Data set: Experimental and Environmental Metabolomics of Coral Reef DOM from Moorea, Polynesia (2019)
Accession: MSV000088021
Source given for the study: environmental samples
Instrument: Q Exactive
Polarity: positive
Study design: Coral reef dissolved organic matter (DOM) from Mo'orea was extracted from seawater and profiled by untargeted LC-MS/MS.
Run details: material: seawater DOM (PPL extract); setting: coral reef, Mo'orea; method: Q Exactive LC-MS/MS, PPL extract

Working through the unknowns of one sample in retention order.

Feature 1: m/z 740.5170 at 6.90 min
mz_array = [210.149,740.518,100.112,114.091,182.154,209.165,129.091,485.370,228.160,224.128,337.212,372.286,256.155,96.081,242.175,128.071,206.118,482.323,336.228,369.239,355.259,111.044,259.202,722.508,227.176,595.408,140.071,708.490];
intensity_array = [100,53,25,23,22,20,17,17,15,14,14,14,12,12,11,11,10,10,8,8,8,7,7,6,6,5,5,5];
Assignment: [M+H]+ of C38H69N5O9; a weak lead is COC(=O)CCCCCNC(=O)CCCCCNC(=O)CCCCCNC(=O)CCCCCNC(=O)CCCCCNC(=O)CCCCC(=O)OC or something close to it. Likely class: Fatty Acyls. Estimated probability 0.51.
Annotated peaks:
740.518: C38H70N5O9+ (precursor)
722.508: C38H68N5O8+ loss of H2O
708.490: C37H66N5O8+ loss of CH4O
595.408: C31H55N4O7+
485.370: C25H49N4O5+
482.323: C25H44N3O6+
372.286: C19H38N3O4+
369.239: C19H33N2O5+
355.259: C19H35N2O4+
337.212: C18H29N2O4+
336.228: C18H30N3O3+
259.202: C13H27N2O3+
256.155: C13H22NO4+
242.175: C13H24NO3+
228.160: C12H22NO3+
227.176: C12H23N2O2+
224.128: C12H18NO3+
210.149: C12H20NO2+
209.165: C12H21N2O+
206.118: C12H16NO2+
182.154: C11H20NO+
140.071: C7H10NO2+
129.091: C7H13O2+
128.071: C6H10NO2+
114.091: C6H12NO+
111.044: C6H7O2+
100.112: C6H14N+
96.081: C6H10N+
Chance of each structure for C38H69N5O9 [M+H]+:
COC(=O)CCCCCNC(=O)CCCCCNC(=O)CCCCCNC(=O)CCCCCNC(=O)CCCCCNC(=O)CCCCC(=O)OC 27%
something else 73%

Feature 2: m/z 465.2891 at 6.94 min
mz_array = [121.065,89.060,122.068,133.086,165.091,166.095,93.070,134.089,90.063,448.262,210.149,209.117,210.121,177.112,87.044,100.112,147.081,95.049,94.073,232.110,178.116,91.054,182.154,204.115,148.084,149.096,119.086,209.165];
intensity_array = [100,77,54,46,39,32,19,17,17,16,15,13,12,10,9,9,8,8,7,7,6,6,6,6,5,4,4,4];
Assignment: [M+NH4]+ of C22H38O9; best candidate, uncertain: OCCOCCOCCOCCOCCOCCOCCOCCOc1ccccc1. Likely class: Phenol ethers. What was isolated is the M+1 isotope of that ion. Estimated probability 0.59.

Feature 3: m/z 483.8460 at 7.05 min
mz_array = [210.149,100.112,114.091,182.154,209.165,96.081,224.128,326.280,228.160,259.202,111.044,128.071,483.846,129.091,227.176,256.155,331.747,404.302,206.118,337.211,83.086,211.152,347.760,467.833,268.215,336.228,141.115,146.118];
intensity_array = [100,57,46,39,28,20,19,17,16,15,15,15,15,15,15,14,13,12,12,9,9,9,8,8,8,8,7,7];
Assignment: Fragments with one fitting formula: 146.118 C7H16NO2+, 129.091 C7H13O2+, 128.071 C6H10NO2+, 114.091 C6H12NO+, 111.044 C6H7O2+, 100.112 C6H14N+, 96.081 C6H10N+, 83.086 C6H11+.

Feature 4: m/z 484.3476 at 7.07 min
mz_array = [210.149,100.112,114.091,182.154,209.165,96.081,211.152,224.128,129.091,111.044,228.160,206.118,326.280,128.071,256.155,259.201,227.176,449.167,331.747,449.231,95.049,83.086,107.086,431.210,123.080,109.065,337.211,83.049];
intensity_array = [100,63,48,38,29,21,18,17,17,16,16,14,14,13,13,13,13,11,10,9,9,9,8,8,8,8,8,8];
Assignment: Fragments with one fitting formula: 129.091 C7H13O2+, 128.071 C6H10NO2+, 123.080 C8H11O+, 114.091 C6H12NO+, 111.044 C6H7O2+, 109.065 C7H9O+, 107.086 C8H11+, 100.112 C6H14N+, 96.081 C6H10N+, 95.049 C6H7O+, 83.086 C6H11+, 83.049 C5H7O+. Candidate ion formulas, none certain: C23H50NO9+ (68% of fragment height).

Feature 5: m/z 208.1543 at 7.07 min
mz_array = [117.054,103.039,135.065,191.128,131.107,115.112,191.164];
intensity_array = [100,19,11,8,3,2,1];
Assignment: Likely formula C9H18O4 ([M+NH4]+, ion C9H22NO4+). Much of the strong signal is not assigned to this ion.

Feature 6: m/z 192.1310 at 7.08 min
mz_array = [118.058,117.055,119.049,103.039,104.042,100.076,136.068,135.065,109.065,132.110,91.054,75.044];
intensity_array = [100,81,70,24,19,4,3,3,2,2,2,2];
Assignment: The ion is C9H19O4+. What was isolated is the M+1 isotope of that ion.

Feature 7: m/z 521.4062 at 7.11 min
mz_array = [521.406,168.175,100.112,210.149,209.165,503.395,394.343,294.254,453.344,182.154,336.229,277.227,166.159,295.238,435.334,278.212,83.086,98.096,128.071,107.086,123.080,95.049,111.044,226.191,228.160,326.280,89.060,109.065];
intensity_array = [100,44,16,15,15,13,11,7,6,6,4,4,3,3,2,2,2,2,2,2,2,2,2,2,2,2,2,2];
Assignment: Likely formula C29H52N4O4 ([M+H]+, ion C29H53N4O4+). Estimated probability 0.87.
Annotated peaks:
521.406: C29H53N4O4+ (precursor)
503.395: C29H51N4O3+ loss of H2O
453.344: C24H45N4O4+ loss of C5H8
435.334: C24H43N4O3+ loss of C5H10O
394.343: C23H44N3O2+
336.229: C18H30N3O3+
326.280: C18H36N3O2+
295.238: C17H31N2O2+
294.254: C17H32N3O+
278.212: C17H28NO2+
277.227: C17H29N2O+
228.160: C12H22NO3+
226.191: C12H24N3O+
210.149: C12H20NO2+
209.165: C12H21N2O+
182.154: C11H20NO+
168.175: C11H22N+
166.159: C11H20N+
128.071: C6H10NO2+
123.080: C8H11O+
111.044: C6H7O2+
107.086: C8H11+
100.112: C6H14N+
98.096: C6H12N+
95.049: C6H7O+
83.086: C6H11+

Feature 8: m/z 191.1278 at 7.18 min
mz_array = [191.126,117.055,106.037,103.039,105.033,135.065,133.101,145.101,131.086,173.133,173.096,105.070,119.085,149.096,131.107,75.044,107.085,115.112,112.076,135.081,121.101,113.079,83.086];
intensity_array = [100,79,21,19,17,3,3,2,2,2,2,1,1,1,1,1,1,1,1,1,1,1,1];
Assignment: Fragments with one fitting formula: 117.055 C5H9O3+, 103.039 C4H7O3+. Candidate ion formulas, none certain: C9H19O4+ (66% of fragment height).

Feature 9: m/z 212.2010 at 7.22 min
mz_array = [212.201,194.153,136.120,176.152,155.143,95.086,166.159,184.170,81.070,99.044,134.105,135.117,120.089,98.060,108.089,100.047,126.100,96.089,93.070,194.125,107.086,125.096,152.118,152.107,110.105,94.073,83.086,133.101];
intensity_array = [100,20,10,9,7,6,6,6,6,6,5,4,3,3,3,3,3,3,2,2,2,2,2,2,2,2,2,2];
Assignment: Likely formula C13H25NO ([M+H]+, ion C13H26NO+).

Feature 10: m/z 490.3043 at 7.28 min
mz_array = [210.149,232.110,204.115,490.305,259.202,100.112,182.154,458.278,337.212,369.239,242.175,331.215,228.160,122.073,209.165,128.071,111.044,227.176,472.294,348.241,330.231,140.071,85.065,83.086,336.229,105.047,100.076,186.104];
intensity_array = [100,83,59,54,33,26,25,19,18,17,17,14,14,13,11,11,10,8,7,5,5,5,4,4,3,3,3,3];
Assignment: Precursor loses CH4O to 458.278. Fragments with one fitting formula: 128.071 C6H10NO2+, 111.044 C6H7O2+, 100.112 C6H14N+. Candidate ion formulas, none certain: C24H45ClN3O5+ (100% of fragment height).

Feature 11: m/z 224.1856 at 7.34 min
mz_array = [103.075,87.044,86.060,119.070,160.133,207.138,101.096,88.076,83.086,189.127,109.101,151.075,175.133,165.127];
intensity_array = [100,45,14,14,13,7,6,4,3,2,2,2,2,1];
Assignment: Likely formula C10H22O4 ([M+NH4]+, ion C10H26NO4+). Estimated probability 0.70.
Annotated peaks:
160.133: C8H18NO2+ loss of C2H8O2
119.070: C5H11O3+
103.075: C5H11O2+
101.096: C6H13O+
87.044: C4H7O2+
Chance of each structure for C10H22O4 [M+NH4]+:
1-[2-(2,2-dimethoxyethoxy)ethoxy]butane, CCCCOCCOCC(OC)OC 19%
something else 81%

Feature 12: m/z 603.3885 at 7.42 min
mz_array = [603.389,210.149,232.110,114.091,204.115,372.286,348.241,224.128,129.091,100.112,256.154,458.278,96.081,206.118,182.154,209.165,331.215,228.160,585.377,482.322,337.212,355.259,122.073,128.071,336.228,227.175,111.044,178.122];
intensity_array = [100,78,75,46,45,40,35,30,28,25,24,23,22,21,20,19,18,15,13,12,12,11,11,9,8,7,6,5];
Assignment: Precursor loses H2O to 585.377. Fragments with one fitting formula: 129.091 C7H13O2+, 128.071 C6H10NO2+, 114.091 C6H12NO+, 111.044 C6H7O2+, 100.112 C6H14N+, 96.081 C6H10N+. Candidate ion formulas, none certain: C34H52N4NaO4+ (100% of fragment height).

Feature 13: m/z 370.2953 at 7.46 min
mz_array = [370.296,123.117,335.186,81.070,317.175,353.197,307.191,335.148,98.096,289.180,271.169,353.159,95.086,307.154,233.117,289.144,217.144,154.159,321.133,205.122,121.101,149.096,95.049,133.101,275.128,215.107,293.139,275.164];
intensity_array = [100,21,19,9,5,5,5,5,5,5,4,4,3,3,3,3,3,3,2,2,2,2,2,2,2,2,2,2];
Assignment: Best ion formula, uncertain: C21H40NO4+.

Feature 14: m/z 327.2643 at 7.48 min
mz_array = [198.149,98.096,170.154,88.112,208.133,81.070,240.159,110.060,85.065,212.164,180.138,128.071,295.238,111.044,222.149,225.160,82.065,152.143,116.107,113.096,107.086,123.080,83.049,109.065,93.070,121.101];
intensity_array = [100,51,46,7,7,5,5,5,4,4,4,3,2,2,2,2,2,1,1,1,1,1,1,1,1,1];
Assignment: Likely formula C18H34N2O3 ([M+H]+, ion C18H35N2O3+). Estimated probability 0.89.
Annotated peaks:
240.159: C13H22NO3+ loss of C5H13N
198.149: C11H20NO2+
170.154: C10H20NO+
110.060: C6H8NO+
98.096: C6H12N+
88.112: C5H14N+
81.070: C6H9+

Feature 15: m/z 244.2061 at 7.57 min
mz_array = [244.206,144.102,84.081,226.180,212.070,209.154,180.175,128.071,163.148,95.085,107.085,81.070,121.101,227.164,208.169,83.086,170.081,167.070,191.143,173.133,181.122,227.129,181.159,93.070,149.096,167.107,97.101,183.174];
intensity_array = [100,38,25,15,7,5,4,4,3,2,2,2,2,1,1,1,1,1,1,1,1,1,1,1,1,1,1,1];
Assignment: Fragments with one fitting formula: 163.148 C12H19+, 107.085 C8H11+, 95.085 C7H11+, 84.081 C5H10N+. Possible markers: 84.081 (lysine or pipecolate immonium).

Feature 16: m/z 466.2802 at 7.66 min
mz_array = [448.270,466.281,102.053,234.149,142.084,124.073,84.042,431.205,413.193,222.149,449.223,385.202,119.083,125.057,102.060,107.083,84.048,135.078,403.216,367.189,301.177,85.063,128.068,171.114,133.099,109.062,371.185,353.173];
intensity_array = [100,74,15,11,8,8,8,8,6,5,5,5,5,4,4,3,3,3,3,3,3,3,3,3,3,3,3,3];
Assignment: The ion is C25H40NO7+. This scan alone may not settle the call. Estimated probability 0.94.
Annotated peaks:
466.281: C25H40NO7+ (precursor)
448.270: C25H38NO6+ loss of H2O
385.202: C23H29O5+ loss of C2H11NO2
234.149: C14H20NO2+
222.149: C13H20NO2+

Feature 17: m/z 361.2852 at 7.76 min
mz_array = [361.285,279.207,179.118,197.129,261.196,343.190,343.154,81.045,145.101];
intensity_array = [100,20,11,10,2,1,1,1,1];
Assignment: Best ion formula, uncertain: C22H37N2O2+. Estimated probability 0.68.
Annotated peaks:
361.285: C22H37N2O2+ (precursor)
279.207: C16H27N2O2+ loss of C6H10
261.196: C16H25N2O+
197.129: C10H17N2O2+
179.118: C10H15N2O+
Chance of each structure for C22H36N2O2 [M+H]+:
C=CC=C(C=C)N1CCC2(CCN(CC(O)COC3CCCCC3)C2)C1 8%
N,N'-dicyclohexyl-2,7-dimethylideneoctanediamide, C=C(CCCCC(=C)C(=O)NC1CCCCC1)C(=O)NC1CCCCC1 4%
COCC(CC(C)=O)c1ccc(N(CC(C)C)C2CCCCC2)c(N)c1 4%
something else 84%

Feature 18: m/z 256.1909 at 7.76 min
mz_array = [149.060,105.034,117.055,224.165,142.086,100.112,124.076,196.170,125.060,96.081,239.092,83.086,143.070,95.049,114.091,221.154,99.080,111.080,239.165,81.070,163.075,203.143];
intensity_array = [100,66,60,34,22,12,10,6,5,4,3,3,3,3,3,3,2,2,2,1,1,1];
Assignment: The ion is C14H26NO3+. This ion alone may not settle the call. Estimated probability 0.91.
Annotated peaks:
224.165: C13H22NO2+ loss of CH4O
196.170: C12H22NO+ loss of C2H4O2
125.060: C7H9O2+
117.055: C5H9O3+
105.034: C7H5O+

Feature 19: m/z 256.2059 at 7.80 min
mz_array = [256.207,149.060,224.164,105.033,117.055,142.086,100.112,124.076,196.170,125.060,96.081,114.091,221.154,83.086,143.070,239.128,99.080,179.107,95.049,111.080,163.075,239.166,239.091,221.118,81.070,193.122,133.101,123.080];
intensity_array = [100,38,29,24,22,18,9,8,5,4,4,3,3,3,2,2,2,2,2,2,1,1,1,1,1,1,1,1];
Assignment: Best ion formula, uncertain: C18H26N+. May be an in-source fragment. Much of the strong signal is not assigned to this ion.
